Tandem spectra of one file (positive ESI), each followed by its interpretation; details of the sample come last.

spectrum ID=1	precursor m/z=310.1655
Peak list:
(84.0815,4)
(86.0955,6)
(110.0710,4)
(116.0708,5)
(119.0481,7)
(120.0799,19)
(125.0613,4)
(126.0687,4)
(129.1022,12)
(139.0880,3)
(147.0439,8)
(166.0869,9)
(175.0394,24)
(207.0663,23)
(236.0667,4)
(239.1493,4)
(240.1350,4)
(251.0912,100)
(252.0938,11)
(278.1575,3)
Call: Best ion formula, uncertain: C16H24NO5+. This spectrum alone may not be enough to confirm it. (p = 0.63). RT 2.7 min.
Annotated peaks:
  86.0955 C5H12N+
  116.0708 C5H10NO2+
  120.0799 C8H10N+
  147.0439 C9H7O2+
  166.0869 C9H12NO2+
  251.0912 C13H15O5+ loss of C3H9N

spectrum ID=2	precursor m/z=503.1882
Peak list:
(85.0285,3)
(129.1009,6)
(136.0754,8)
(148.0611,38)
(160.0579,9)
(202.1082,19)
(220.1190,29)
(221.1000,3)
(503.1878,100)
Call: Fragments with one fitting formula: 136.0754 C8H10NO+, 85.0285 C4H5O2+. Often a marker: 136.0754 (tyrosine immonium); isomers are possible. No confident formula. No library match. RT 1.7 min.

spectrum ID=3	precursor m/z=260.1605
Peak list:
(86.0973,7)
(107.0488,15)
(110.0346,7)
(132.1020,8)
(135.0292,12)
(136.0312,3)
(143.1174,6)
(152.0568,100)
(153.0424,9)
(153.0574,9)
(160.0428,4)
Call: Fragments with one fitting formula: 132.1020 C6H14NO2+. No confident formula. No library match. RT 1.4 min.

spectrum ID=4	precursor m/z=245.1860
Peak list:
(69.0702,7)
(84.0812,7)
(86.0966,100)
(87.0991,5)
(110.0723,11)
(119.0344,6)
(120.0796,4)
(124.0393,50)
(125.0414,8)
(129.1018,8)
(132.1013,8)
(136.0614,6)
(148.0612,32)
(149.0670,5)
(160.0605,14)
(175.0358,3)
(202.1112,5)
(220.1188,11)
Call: [M+H]+ of C12H24N2O3; a weak lead is H-Leu-Ile-OH, CCC(C)C(NC(=O)C(N)CC(C)C)C(=O)O or something close to it. Likely class: Carboxylic acids and derivatives. (p = 0.52). RT 2.8 min.
Structure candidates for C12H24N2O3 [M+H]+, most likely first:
  6% Leucylleucine, CC(C)CC(N)C(=O)NC(CC(C)C)C(=O)O
  3% H-Leu-Ile-OH, CCC(C)C(NC(=O)C(N)CC(C)C)C(=O)O
  3% Isoleucylisoleucine, CCC(C)C(N)C(=O)NC(C(=O)O)C(C)CC
  88% something else
Annotated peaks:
  69.0702 C5H9+
  84.0812 C5H10N+
  86.0966 C5H12N+
  124.0393 C6H6NO2+
  129.1018 C6H13N2O+
  132.1013 C6H14NO2+

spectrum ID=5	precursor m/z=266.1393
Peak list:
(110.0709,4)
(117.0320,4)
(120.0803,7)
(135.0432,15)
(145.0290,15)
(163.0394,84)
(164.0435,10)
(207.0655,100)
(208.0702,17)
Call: Precursor loses C3H9N to 207.0655. Tentative formulas, best first: C14H20NO4+ 0.82. Assuming C14H20NO4+: peaks explained: 207.0655 C11H11O4+, 163.0394 C9H7O3+, 145.0290 C9H5O2+, 135.0432 C8H7O2+, 120.0803 C8H10N+. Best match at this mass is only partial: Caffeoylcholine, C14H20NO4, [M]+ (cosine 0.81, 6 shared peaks). RT 1.5 min.

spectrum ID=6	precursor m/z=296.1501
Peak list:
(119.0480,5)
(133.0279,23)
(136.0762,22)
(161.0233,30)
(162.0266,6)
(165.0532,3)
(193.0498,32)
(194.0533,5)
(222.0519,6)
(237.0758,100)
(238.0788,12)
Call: Tentatively COc1cc(C=CC(=O)OCC[N+](C)(C)C)cc(O)c1O (C15H22NO5, [M]+). Likely class: Cinnamic acids and derivatives. (p = 0.67). RT 2.5 min.
Structure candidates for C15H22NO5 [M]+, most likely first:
  67% COc1cc(C=CC(=O)OCC[N+](C)(C)C)cc(O)c1O
  33% something else
Annotated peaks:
  133.0279 C8H5O2+
  136.0762 C8H10NO+
  161.0233 C9H5O3+
  193.0498 C10H9O4+
  237.0758 C12H13O5+ loss of C3H9N

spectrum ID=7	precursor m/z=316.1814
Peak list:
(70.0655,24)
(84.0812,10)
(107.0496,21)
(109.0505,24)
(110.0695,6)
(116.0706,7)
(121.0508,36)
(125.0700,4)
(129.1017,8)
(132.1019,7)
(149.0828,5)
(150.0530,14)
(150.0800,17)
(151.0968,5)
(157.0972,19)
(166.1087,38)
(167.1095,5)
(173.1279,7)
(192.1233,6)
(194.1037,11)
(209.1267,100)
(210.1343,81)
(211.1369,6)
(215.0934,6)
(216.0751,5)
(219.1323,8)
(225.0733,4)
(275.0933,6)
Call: Fragments with one fitting formula: 166.1087 C7H12N5+, 157.0972 C7H13N2O2+, 116.0706 C5H10NO2+, 107.0496 C7H7O+, 84.0812 C5H10N+, 70.0655 C4H8N+. Often a marker: 70.0655 (proline immonium); isomers are possible. No confident formula. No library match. RT 2.9 min.

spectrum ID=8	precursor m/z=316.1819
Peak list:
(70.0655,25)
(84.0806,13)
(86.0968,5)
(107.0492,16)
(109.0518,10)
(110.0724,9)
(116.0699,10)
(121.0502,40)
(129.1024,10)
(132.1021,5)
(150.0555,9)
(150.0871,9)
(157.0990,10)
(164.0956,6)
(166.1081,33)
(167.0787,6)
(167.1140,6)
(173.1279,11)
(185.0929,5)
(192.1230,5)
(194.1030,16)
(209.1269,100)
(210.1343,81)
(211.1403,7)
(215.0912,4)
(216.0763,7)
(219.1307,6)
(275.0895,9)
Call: Fragments with one fitting formula: 129.1024 C6H13N2O+, 107.0492 C7H7O+, 86.0968 C5H12N+, 84.0806 C5H10N+, 70.0655 C4H8N+. Often a marker: 70.0655 (proline immonium); isomers are possible. No confident formula. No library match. RT 2.8 min.

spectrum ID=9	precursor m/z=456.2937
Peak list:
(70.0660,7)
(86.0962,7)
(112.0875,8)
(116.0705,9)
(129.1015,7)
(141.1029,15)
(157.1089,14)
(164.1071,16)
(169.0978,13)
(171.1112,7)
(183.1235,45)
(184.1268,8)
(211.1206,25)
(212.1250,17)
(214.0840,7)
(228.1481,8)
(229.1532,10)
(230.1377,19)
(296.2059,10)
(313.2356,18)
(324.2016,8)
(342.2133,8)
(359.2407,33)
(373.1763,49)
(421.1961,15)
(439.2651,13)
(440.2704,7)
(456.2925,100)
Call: Ion C20H38N7O5+, likely [M+H]+ of C20H37N7O5; structure open. Likely class: Polypeptides. (p = 0.93). RT 2.7 min.
Structure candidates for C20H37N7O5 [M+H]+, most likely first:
  8% CCC(C)C(NC(=O)C(C)NC(=O)C(N)CCCNC(=N)N)C(=O)N1CCCC1C(=O)O (in silico)
  3% CC(C)CC(NC(=O)C(C)NC(=O)C(N)CCCNC(=N)N)C(=O)N1CCCC1C(=O)O (in silico)
  89% something else
Annotated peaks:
  70.0660 C4H8N+
  86.0962 C5H12N+
  112.0875 C5H10N3+
  116.0705 C5H10NO2+
  129.1015 C6H13N2O+
  141.1029 C7H13N2O+
  157.1089 C6H13N4O+
  164.1071 C10H14NO+
  169.0978 C8H13N2O2+
  183.1235 C8H15N4O+
  211.1206 C11H17NO3+•
  214.0840 C9H8N7+
  313.2356 C14H29N6O2+
  342.2133 C15H28N5O4+
  359.2407 C15H31N6O4+ loss of C5H7NO
  439.2651 C20H35N6O5+ loss of NH3
  456.2925 C20H38N7O5+ (precursor)

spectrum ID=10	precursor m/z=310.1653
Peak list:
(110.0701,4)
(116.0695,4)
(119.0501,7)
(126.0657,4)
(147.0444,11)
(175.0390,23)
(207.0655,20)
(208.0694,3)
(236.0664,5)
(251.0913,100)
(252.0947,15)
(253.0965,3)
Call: Best ion formula, uncertain: C16H24NO5+. This spectrum alone may not be enough to confirm it. (p = 0.64). RT 2.8 min.
Annotated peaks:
  119.0501 C8H7O+
  147.0444 C9H7O2+
  207.0655 C11H11O4+
  251.0913 C13H15O5+ loss of C3H9N

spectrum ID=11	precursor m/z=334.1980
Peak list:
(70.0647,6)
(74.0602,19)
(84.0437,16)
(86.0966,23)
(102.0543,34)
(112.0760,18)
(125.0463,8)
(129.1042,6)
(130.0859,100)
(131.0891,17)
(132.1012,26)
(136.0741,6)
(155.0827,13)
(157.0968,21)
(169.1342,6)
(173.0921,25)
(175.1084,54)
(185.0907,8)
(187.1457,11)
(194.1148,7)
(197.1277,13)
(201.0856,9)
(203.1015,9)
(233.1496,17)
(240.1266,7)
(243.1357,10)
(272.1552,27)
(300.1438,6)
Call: Fragments with one fitting formula: 173.0921 C7H13N2O3+, 169.1342 C9H17N2O+, 157.0968 C7H13N2O2+, 130.0859 C6H12NO2+, 112.0760 C6H10NO+, 102.0543 C4H8NO2+, 86.0966 C5H12N+, 84.0437 C4H6NO+, 74.0602 C3H8NO+, 70.0647 C4H8N+. Often a marker: 86.0966 (leucine or isoleucine immonium), 84.0437 (glutamate or glutamine fragment); isomers are possible. No confident formula. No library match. RT 1.8 min.

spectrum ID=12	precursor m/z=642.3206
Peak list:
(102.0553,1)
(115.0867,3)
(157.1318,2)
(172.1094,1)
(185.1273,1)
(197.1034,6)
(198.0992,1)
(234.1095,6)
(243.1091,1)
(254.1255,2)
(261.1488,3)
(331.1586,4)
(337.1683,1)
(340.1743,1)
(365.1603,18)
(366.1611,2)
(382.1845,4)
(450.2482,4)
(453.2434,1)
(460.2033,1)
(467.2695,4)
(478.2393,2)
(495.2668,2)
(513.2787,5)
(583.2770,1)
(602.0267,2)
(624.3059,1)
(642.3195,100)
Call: Precursor loses C5H7NO3 to 513.2787. Fragments with one fitting formula: 115.0867 C5H11N2O+, 102.0553 C4H8NO2+. No confident formula. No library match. RT 2.7 min.

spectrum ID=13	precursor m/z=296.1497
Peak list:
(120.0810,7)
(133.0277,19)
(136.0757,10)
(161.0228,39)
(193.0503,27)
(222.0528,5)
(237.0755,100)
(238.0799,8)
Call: Tentatively COc1cc(C=CC(=O)OCC[N+](C)(C)C)cc(O)c1O (C15H22NO5, [M]+). Likely class: Cinnamic acids and derivatives. (p = 0.67). RT 2.4 min.
Structure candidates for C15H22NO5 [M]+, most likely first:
  67% COc1cc(C=CC(=O)OCC[N+](C)(C)C)cc(O)c1O
  33% something else
Annotated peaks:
  120.0810 C8H10N+
  133.0277 C8H5O2+
  136.0757 C8H10NO+
  161.0228 C9H5O3+
  193.0503 C10H9O4+
  237.0755 C12H13O5+ loss of C3H9N

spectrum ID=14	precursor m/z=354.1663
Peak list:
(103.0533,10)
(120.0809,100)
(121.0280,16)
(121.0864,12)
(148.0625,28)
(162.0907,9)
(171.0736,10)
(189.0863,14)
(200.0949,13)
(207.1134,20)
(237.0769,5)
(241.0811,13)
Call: [M+H]+ of C16H23N3O6; a weak lead is Phe-Ser-Thr, CC(O)C(NC(=O)C(CO)NC(=O)C(N)Cc1ccccc1)C(=O)O or something close to it. Likely class: Polypeptides. (p = 0.50). RT 1.8 min.
Structure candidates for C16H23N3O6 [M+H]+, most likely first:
  7% Ser-Phe-Thr, CC(O)C(NC(=O)C(Cc1ccccc1)NC(=O)C(N)CO)C(=O)O
  6% Phe-Ser-Thr, CC(O)C(NC(=O)C(CO)NC(=O)C(N)Cc1ccccc1)C(=O)O
  87% something else
Annotated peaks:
  103.0533 C8H7+
  120.0809 C8H10N+
  121.0280 C7H5O2+
  148.0625 C8H8N2O+•
  162.0907 C10H12NO+
  189.0863 C7H13N2O4+
  200.0949 C12H12N2O+•
  207.1134 C11H15N2O2+
  241.0811 C10H13N2O5+

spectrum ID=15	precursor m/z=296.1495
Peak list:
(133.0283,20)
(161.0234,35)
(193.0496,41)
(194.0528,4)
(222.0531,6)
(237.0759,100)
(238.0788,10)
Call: Tentatively COc1cc(C=CC(=O)OCC[N+](C)(C)C)cc(O)c1O (C15H22NO5, [M]+). Likely class: Cinnamic acids and derivatives. (p = 0.68). RT 2.7 min.
Structure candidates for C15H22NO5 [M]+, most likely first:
  68% COc1cc(C=CC(=O)OCC[N+](C)(C)C)cc(O)c1O
  32% something else
Annotated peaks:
  133.0283 C8H5O2+
  161.0234 C9H5O3+
  193.0496 C10H9O4+
  237.0759 C12H13O5+ loss of C3H9N

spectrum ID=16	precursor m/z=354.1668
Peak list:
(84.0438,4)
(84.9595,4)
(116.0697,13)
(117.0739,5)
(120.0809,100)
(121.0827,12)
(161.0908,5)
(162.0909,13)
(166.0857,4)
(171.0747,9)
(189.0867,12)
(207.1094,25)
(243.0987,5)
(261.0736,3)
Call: [M+H]+ of C16H23N3O6; a weak lead is Phe-Ser-Thr, CC(O)C(NC(=O)C(CO)NC(=O)C(N)Cc1ccccc1)C(=O)O or something close to it. Likely class: Polypeptides. (p = 0.51). RT 1.9 min.
Structure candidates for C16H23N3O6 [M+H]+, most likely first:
  7% Ser-Phe-Thr, CC(O)C(NC(=O)C(Cc1ccccc1)NC(=O)C(N)CO)C(=O)O
  6% Phe-Ser-Thr, CC(O)C(NC(=O)C(CO)NC(=O)C(N)Cc1ccccc1)C(=O)O
  87% something else
Annotated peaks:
  84.0438 C4H6NO+
  116.0697 C5H10NO2+
  120.0809 C8H10N+
  162.0909 C10H12NO+
  166.0857 C9H12NO2+
  189.0867 C7H13N2O4+

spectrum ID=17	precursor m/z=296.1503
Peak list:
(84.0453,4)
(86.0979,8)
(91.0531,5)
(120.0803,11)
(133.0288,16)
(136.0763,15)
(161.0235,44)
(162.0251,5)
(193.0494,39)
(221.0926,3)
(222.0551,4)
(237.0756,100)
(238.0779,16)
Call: Tentatively COc1cc(C=CC(=O)OCC[N+](C)(C)C)cc(O)c1O (C15H22NO5, [M]+). Likely class: Cinnamic acids and derivatives. (p = 0.66). RT 2.4 min.
Structure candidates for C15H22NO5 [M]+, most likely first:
  66% COc1cc(C=CC(=O)OCC[N+](C)(C)C)cc(O)c1O
  34% something else
Annotated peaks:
  120.0803 C8H10N+
  133.0288 C8H5O2+
  136.0763 C8H10NO+
  161.0235 C9H5O3+
  193.0494 C10H9O4+
  237.0756 C12H13O5+ loss of C3H9N

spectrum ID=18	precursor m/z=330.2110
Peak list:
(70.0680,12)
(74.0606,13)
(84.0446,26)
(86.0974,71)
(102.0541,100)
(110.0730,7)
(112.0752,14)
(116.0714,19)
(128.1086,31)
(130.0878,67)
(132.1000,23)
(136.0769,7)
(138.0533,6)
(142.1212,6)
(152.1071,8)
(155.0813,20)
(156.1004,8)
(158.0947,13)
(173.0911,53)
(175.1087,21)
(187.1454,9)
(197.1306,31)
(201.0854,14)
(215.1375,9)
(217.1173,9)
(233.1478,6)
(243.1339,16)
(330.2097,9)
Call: Fragments with one fitting formula: 152.1071 C9H14NO+, 84.0446 C4H6NO+, 74.0606 C3H8NO+. Often a marker: 84.0446 (glutamate or glutamine fragment); isomers are possible. No confident formula. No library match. RT 1.8 min.

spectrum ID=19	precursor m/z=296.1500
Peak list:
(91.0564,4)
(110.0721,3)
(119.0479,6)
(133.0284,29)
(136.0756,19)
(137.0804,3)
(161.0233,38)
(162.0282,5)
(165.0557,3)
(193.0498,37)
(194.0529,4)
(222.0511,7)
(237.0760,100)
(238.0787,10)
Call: Tentatively COc1cc(C=CC(=O)OCC[N+](C)(C)C)cc(O)c1O (C15H22NO5, [M]+). Likely class: Cinnamic acids and derivatives. (p = 0.67). RT 2.5 min.
Structure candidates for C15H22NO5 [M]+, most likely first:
  67% COc1cc(C=CC(=O)OCC[N+](C)(C)C)cc(O)c1O
  33% something else
Annotated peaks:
  133.0284 C8H5O2+
  136.0756 C8H10NO+
  161.0233 C9H5O3+
  193.0498 C10H9O4+
  237.0760 C12H13O5+ loss of C3H9N

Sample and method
Source given for the study: food metagenome
Acquired on: maXis
Method: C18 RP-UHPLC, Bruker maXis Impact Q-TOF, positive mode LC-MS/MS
Extract: ethanol
Material: food and beverage
Study: Global Foodomics dataset 3500
Keywords: food
